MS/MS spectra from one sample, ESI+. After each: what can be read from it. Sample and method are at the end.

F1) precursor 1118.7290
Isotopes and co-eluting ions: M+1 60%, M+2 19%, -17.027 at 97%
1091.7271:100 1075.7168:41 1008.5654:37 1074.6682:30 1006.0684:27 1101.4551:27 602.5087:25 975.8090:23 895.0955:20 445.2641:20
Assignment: The ion is C60H96N9O11+. Another ion of the same compound would help confirm this. Some main peaks are unassigned, so the spectrum may be mixed. Observed at 2850 s. CE 35.

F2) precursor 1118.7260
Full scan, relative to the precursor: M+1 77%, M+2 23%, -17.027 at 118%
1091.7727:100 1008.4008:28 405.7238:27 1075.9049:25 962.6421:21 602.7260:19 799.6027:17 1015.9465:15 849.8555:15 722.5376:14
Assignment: Ion formula probably C60H96N9O11+. Another ion of the same compound would help confirm this. Some main peaks are unassigned, so the spectrum may be mixed. Observed at 2852 s. CE 35.

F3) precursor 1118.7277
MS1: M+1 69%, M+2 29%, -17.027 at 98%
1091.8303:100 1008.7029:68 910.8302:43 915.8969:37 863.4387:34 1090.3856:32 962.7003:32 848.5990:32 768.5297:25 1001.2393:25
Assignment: Ion formula probably C60H96N9O11+. Another ion of the same compound would help confirm this. Some main peaks are unassigned, so the spectrum may be mixed. Observed at 2854 s. CE 35.

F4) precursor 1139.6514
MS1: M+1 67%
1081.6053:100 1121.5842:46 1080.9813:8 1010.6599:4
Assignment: Likely Aureobasidin A, CCC(C)C1NC(=O)C2CCCN2C(=O)C(Cc2ccccc2)N(C)C(=O)C(Cc2ccccc2)NC(=O)C(C(C)C)N(C)C(=O)C(C(C)CC)OC(=O)C(C(C)(C)O)N(C)C(=O)C(CC(C)C)NC(=O)C(C(C)C)N(C)C1=O or a close isomer (C60H92N8O11, [M+K]+). Another ion of the same compound would help confirm this. Observed at 2854 s. CE 35.

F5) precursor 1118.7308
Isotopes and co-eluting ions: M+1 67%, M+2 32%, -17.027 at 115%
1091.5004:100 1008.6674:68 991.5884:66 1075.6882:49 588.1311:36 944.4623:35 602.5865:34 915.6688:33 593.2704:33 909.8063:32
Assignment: Ion formula probably C60H96N9O11+. Another ion of the same compound would help confirm this. Some main peaks are unassigned, so the spectrum may be mixed. Observed at 2849 s. CE 35.

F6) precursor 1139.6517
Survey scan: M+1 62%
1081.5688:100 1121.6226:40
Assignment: Tentatively Aureobasidin A, CCC(C)C1NC(=O)C2CCCN2C(=O)C(Cc2ccccc2)N(C)C(=O)C(Cc2ccccc2)NC(=O)C(C(C)C)N(C)C(=O)C(C(C)CC)OC(=O)C(C(C)(C)O)N(C)C(=O)C(CC(C)C)NC(=O)C(C(C)C)N(C)C1=O or a related isomer (C60H92N8O11, [M+K]+). Another ion of the same compound would help confirm this. Observed at 2851 s. CE 35.
Peaks:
  1081.5688: C56H82KN8O11+ (C4H10 lost)

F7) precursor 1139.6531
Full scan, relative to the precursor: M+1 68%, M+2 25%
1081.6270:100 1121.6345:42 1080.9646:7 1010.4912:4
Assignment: Ion formula probably C60H92KN8O11+. Another ion of the same compound would help confirm this. Observed at 2853 s. CE 35.

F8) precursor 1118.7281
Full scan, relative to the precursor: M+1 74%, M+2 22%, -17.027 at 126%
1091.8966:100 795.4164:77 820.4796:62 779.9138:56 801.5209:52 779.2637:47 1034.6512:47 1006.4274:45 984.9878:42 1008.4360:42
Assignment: Ion formula probably C60H96N9O11+. Another ion of the same compound would help confirm this. Some main peaks are unassigned, so the spectrum may be mixed. Observed at 2856 s. CE 35.

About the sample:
Species named by the depositors: Brassica oleracea var. capitata
Acquired on: LTQ-FT (Thermo Fisher Scientific)
Run details: cultivar: YR Tenkuu; organism: Brassica oleracea var. capitata; tissue: leaf
Study: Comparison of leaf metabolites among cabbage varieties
